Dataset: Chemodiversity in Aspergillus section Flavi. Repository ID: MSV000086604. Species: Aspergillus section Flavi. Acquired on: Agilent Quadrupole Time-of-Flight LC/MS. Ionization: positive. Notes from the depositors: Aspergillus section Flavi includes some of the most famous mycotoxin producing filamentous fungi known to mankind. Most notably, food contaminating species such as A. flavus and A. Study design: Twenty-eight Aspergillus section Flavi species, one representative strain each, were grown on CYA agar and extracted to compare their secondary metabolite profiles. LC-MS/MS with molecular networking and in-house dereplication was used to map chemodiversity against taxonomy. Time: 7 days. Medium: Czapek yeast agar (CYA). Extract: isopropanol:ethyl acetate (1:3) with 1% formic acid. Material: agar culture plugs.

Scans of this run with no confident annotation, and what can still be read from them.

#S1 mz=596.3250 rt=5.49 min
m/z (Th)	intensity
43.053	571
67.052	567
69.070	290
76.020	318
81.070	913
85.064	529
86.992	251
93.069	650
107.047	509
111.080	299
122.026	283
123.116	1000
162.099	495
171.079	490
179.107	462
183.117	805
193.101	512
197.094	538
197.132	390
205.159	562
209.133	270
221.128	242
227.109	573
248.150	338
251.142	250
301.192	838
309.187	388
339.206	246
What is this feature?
By mass alone: 111.080 C7H11O+, 81.070 C6H9+, 69.070 C5H9+. No formula scored well. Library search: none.

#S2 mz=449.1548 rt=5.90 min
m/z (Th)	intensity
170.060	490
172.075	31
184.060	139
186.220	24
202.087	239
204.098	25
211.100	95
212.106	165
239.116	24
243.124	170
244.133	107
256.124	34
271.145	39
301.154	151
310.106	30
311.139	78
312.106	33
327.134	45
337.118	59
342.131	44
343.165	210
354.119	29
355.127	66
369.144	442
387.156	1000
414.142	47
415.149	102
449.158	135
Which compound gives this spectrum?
Candidate ion formulas, none certain: C21H25N2O9+ 0.69. The first would be C21H24N2O9 as [M+H]+. If C21H25N2O9+: assigned ions: 387.156 C20H23N2O6+, 369.144 C20H21N2O5+, 355.127 C19H19N2O5+, 343.165 C19H23N2O4+, 337.118 C19H17N2O4+, 327.134 C18H19N2O4+, 311.139 C18H19N2O3+, 301.154 C17H21N2O3+, 244.133 C15H18NO2+, 212.106 C14H14NO+, 184.060 C8H10NO4+, 170.060 C11H8NO+. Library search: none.

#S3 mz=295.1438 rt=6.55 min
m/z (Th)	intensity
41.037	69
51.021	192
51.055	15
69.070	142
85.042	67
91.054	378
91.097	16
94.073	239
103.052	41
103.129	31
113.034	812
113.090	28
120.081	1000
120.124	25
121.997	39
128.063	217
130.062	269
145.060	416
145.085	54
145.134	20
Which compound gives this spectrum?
Ion formula probably C18H19N2O2+. Possibly formed in the source. Estimated probability 0.84.
Peak assignments: 69.070: C5H9+ | 91.054: C7H7+ | 113.034: C4H5N2O2+ | 120.081: C8H10N+

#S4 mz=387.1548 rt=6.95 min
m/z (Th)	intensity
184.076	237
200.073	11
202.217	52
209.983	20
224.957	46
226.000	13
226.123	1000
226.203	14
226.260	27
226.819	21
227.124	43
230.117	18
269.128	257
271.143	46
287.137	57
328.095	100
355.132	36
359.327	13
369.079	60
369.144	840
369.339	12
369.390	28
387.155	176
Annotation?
[M+H]+ of C20H22N2O6; best candidate, uncertain: COC(=O)CC(=O)N1C(=O)C2C(Cc3cccc4c3C2(O)C(=O)N4C)C1(C)C. Estimated probability 0.57.
Peak assignments: 184.076: C12H10NO+ | 226.123: C15H16NO+ | 269.128: C16H17N2O2+ | 271.143: C16H19N2O2+ | 369.144: C20H21N2O5+ | 387.155: C20H23N2O6+ (precursor)
Structure candidates for C20H22N2O6 [M+H]+, most likely first: COC(=O)CC(=O)N1C(=O)C2C(Cc3cccc4c3C2(O)C(=O)N4C)C1(C)C: 0.57 | not listed: 0.43

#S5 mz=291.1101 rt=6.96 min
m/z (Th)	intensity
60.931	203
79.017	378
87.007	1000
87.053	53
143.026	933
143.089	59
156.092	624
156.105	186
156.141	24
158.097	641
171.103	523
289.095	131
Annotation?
By mass alone: 158.097 C11H12N+, 87.007 C3H3O3+. No formula scored well. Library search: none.

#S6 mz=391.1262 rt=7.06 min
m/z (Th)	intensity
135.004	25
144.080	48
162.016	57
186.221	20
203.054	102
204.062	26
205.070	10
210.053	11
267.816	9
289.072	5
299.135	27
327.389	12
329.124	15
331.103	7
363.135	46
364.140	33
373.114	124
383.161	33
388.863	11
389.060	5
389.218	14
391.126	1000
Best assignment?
Ion formula C20H20N2NaO5+; adduct and structure open. This ion alone may not settle the call.

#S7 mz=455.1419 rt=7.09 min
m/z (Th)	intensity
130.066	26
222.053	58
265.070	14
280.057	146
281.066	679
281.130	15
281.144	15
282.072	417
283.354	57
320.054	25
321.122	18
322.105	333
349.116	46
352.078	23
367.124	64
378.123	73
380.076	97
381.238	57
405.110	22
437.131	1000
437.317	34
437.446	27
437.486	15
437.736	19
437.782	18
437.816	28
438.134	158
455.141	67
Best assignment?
Precursor loses H2O to 437.131. Candidate ion formulas, none certain: C21H24N2NaO8+ 0.64. The first would be C21H24N2O8 as [M+Na]+. If C21H24N2NaO8+: fragment formulas: 437.131 C21H22N2NaO7+, 367.124 C18H20N2NaO5+, 322.105 C17H17NNaO4+, 282.072 C14H13NNaO4+, 281.066 C13H13O7+, 280.057 C14H11NNaO4+, 222.053 C12H9NNaO2+. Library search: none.

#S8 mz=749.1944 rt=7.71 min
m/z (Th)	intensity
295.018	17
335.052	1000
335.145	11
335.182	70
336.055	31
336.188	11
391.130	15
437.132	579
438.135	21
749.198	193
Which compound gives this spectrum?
Candidate ion formulas, none certain: C38H34N2NaO13+ 0.22. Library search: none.

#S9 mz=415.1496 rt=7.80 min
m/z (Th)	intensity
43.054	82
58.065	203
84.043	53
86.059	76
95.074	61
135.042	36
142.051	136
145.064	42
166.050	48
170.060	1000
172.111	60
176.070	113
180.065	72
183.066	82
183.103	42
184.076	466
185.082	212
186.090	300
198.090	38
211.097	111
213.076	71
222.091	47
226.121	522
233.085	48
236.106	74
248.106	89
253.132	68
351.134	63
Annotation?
By mass alone: 86.059 C4H8NO+, 58.065 C3H8N+, 43.054 C3H7+. No formula scored well. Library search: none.

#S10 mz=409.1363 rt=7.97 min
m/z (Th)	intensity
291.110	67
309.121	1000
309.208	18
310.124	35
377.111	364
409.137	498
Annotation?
Ion formula probably C20H22N2NaO6+. Estimated probability 0.54.
Peak assignments: 291.110: C16H16N2NaO2+ | 377.111: C19H18N2NaO5+ | 409.137: C20H22N2NaO6+ (precursor)

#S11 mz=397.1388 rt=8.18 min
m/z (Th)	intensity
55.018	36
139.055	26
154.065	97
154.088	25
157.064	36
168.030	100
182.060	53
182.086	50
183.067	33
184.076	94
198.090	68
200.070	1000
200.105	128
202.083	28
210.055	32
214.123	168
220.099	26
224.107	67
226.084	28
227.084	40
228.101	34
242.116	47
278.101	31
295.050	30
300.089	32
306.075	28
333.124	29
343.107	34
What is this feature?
Ion C21H21N2O6+, likely [M+H]+ of C21H20N2O6; structure open. This scan alone may not settle the call. Estimated probability 0.86.
Peak assignments: 154.065: C11H8N+ | 168.030: C7H6NO4+ | 182.060: C12H8NO+ | 200.070: C12H10NO2+ | 214.123: C14H16NO+ | 224.107: C15H14NO+

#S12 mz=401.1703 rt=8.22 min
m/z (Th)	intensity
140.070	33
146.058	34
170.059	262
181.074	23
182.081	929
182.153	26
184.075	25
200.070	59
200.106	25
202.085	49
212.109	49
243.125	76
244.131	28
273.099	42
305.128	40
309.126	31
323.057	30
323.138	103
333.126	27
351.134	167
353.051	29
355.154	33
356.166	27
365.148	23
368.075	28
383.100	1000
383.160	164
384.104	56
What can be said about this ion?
Ion C21H25N2O6+, likely [M+H]+ of C21H24N2O6; structure open. Estimated probability 0.91.
Peak assignments: 170.059: C11H8NO+ | 182.081: C9H12NO3+ | 200.070: C12H10NO2+ | 202.085: C12H12NO2+ | 323.138: C19H19N2O3+ | 351.134: C20H19N2O4+ | 383.160: C21H23N2O5+

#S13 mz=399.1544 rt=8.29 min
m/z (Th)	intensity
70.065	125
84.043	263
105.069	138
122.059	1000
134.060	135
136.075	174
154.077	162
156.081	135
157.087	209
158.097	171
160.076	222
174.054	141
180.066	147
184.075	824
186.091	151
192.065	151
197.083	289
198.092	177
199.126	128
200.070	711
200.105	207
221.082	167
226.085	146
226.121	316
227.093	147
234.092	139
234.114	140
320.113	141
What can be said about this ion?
By mass alone: 158.097 C11H12N+, 156.081 C11H10N+, 105.069 C8H9+, 70.065 C4H8N+. No formula scored well. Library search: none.

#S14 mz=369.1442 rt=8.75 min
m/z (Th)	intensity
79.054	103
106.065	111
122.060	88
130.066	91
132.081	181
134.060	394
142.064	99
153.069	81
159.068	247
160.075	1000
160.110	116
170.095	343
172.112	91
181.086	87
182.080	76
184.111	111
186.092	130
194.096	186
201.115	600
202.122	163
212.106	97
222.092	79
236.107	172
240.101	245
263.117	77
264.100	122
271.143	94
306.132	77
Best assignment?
Ion C20H21N2O5+, likely [M+H]+ of C20H20N2O5; structure open. Estimated probability 0.77.
Peak assignments: 79.054: C6H7+ | 106.065: C7H8N+ | 122.060: C7H8NO+ | 130.066: C9H8N+ | 132.081: C9H10N+ | 134.060: C8H8NO+ | 153.069: C12H9+ | 159.068: C10H9NO+• | 160.075: C10H10NO+ | 170.095: C12H12N+ | 172.112: C12H14N+ | 181.086: C10H13O3+ | 184.111: C13H14N+ | 186.092: C12H12NO+ | 194.096: C14H12N+ | 201.115: C13H15NO+• | 202.122: C13H16NO+ | 212.106: C14H14NO+ | 222.092: C15H12NO+ | 236.107: C16H14NO+ | 240.101: C15H14NO2+ | 263.117: C17H15N2O+ | 271.143: C16H19N2O2+

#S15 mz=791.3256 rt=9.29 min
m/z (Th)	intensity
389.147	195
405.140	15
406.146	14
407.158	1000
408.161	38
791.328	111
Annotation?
Ion formula probably C42H48N4NaO10+. Estimated probability 0.66.

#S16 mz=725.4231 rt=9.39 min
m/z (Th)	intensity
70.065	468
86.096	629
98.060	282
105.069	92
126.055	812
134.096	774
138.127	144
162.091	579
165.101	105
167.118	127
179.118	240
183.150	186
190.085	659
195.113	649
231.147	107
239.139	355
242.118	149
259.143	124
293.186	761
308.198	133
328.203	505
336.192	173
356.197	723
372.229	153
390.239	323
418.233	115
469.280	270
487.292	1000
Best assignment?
By mass alone: 167.118 C9H15N2O+, 134.096 C9H12N+, 126.055 C6H8NO2+, 105.069 C8H9+, 86.096 C5H12N+, 70.065 C4H8N+. No formula scored well. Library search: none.

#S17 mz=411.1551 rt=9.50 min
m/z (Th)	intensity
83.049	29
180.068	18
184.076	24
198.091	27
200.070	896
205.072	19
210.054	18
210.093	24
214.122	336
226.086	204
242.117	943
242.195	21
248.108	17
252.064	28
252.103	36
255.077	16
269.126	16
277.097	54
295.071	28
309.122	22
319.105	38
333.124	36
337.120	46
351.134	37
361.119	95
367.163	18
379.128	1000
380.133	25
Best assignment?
Ion formula probably C22H23N2O6+. Estimated probability 0.53.
Peak assignments: 200.070: C12H10NO2+ | 214.122: C14H16NO+ | 226.086: C14H12NO2+ | 242.117: C15H16NO2+ | 277.097: C17H13N2O2+ | 361.119: C21H17N2O4+ | 379.128: C21H19N2O5+

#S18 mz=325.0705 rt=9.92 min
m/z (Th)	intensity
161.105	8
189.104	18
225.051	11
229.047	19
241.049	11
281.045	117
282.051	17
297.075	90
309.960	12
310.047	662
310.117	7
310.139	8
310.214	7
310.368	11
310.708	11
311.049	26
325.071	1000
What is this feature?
Likely Sterigmatocystin, COc1cc2c(c3oc4cccc(O)c4c(=O)c13)C1C=COC1O2 (C18H12O6, [M+H]+). Estimated probability 0.79.
Peak assignments: 281.045: C16H9O5+ | 297.075: C17H13O5+ | 310.047: C17H10O6+• | 325.071: C18H13O6+ (precursor)
Structure candidates for C18H12O6 [M+H]+, most likely first: Sterigmatocystin, COc1cc2c(c3oc4cccc(O)c4c(=O)c13)C1C=COC1O2: 0.79 | not listed: 0.21

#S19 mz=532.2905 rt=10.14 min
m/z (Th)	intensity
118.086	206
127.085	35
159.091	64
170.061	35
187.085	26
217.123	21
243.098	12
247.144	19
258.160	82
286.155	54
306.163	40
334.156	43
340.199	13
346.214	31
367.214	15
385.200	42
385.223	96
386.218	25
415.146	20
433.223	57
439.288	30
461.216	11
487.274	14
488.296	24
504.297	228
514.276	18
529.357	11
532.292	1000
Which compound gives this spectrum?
Ion formula probably C30H38N5O4+. Estimated probability 0.83.
Peak assignments: 118.086: C5H12NO2+ | 159.091: C10H11N2+ | 217.123: C14H17O2+ | 247.144: C14H19N2O2+ | 258.160: C15H20N3O+ | 286.155: C16H20N3O2+ | 385.200: C24H25N4O+ | 385.223: C21H29N4O3+ | 386.218: C20H28N5O3+ | 433.223: C25H29N4O3+ | 461.216: C26H29N4O4+ | 504.297: C29H38N5O3+ | 532.292: C30H38N5O4+ (precursor)
